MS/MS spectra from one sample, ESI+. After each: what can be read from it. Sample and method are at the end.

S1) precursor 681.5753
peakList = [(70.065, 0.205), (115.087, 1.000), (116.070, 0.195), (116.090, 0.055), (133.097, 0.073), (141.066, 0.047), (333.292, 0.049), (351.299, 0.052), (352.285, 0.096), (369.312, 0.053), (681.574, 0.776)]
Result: Fragments: 116.070 C5H10NO2+, 115.087 C5H11N2O+, 70.065 C4H8N+. Tentatively CCCCCCCCCCCCCC(CC(=O)NC(CCCN)C(=O)O)OC(=O)CC(O)CCCCCCCC1CC1CCCCCC or a related isomer (C40H76N2O6, [M+H]+). Confidence 0.53. tR 15.3 min.
Ranked candidates for C40H76N2O6 [M+H]+: CCCCCCCCCCCCCC(CC(=O)NC(CCCN)C(=O)O)OC(=O)C(O)CCCCCCCCC1CC1CCCCCC: 0.30 | CCCCCCCCCCCCCC(CC(=O)NC(CCCN)C(=O)O)OC(=O)CC(O)CCCCCCCC1CC1CCCCCC: 0.30 | other: 0.40

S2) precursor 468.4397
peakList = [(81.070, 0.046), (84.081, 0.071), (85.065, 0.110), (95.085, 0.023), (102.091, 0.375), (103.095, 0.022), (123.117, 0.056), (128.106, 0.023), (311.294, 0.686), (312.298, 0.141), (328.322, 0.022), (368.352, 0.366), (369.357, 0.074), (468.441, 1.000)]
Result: Tentatively CCCCCCCCCCCCCCCCCC(=O)OCCN1C(C)(C)CC(O)CC1(C)C or a related isomer (C29H57NO3, [M+H]+). Likely class: Fatty Acyls. Confidence 0.60. tR 15.4 min.
Ranked candidates for C29H57NO3 [M+H]+: CCCCCCCCCCCCCCCCCC(=O)OCCN1C(C)(C)CC(O)CC1(C)C: 0.60 | other: 0.40

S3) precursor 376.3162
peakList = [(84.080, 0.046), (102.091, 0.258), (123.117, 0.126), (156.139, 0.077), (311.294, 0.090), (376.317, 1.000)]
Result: Tentative composition C22H43NNaO2+. Another ion of the same compound would help confirm this. Confidence 0.59. tR 15.4 min.

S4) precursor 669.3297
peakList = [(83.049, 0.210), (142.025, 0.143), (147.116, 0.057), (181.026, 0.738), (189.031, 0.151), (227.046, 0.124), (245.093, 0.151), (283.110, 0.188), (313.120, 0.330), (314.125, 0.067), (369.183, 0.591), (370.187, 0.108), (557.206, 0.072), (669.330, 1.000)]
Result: Tentative composition C34H55O9P2+. Confidence 0.57. tR 15.4 min.

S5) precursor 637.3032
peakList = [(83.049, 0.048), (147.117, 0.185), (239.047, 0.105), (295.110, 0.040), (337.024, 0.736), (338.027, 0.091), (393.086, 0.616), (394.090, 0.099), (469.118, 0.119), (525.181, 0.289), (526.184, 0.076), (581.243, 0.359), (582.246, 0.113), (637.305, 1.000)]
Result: Neutral losses: C4H8 to 581.243. Tentative composition C33H51O8P2+. Confidence 0.58. tR 15.6 min.
Ranked candidates for C33H50O8P2 [M+H]+: CC(C)(C)c1ccc(OP2(=O)OCC3(CO2)COP(=O)(Oc2ccc(C(C)(C)C)cc2C(C)(C)C)OC3)c(C(C)(C)C)c1: 0.47 | other: 0.53

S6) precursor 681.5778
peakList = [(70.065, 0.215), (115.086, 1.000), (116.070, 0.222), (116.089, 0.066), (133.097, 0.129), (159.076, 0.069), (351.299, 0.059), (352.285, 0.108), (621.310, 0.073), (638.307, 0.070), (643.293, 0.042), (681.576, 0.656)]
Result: Tentatively CCCCCCCCCCCCCC(CC(=O)NC(CCCN)C(=O)O)OC(=O)CC(O)CCCCCCCC1CC1CCCCCC or a related isomer (C40H76N2O6, [M+H]+). Likely class: Carboxylic acids and derivatives. Confidence 0.53. tR 15.8 min.
Ranked candidates for C40H76N2O6 [M+H]+: CCCCCCCCCCCCCC(CC(=O)NC(CCCN)C(=O)O)OC(=O)C(O)CCCCCCCCC1CC1CCCCCC: 0.30 | CCCCCCCCCCCCCC(CC(=O)NC(CCCN)C(=O)O)OC(=O)CC(O)CCCCCCCC1CC1CCCCCC: 0.30 | other: 0.40

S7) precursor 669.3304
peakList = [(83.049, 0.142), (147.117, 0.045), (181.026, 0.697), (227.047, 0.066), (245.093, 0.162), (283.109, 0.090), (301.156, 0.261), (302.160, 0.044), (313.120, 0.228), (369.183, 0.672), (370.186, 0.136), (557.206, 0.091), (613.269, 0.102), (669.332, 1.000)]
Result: Neutral losses: C4H8 to 613.269. Tentative composition C34H55O9P2+. Confidence 0.57. tR 16.0 min.

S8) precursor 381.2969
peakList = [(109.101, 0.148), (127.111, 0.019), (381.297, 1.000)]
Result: Probably MG 18:0, C21H42O4, as [M+Na]+. Another ion of the same compound would help confirm this. Confidence 0.72. tR 16.1 min.

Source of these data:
Source: Burkholderia cenocepacia
Mass spectrometer: impact II
Preparation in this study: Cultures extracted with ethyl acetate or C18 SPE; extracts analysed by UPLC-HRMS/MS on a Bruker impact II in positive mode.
This injection: medium: M9 minimal medium; strain: K56-2; method: positive mode, impact II; extract: ethyl acetate; genotype: hmgA mutant (pyomelanin-producing)
Dataset: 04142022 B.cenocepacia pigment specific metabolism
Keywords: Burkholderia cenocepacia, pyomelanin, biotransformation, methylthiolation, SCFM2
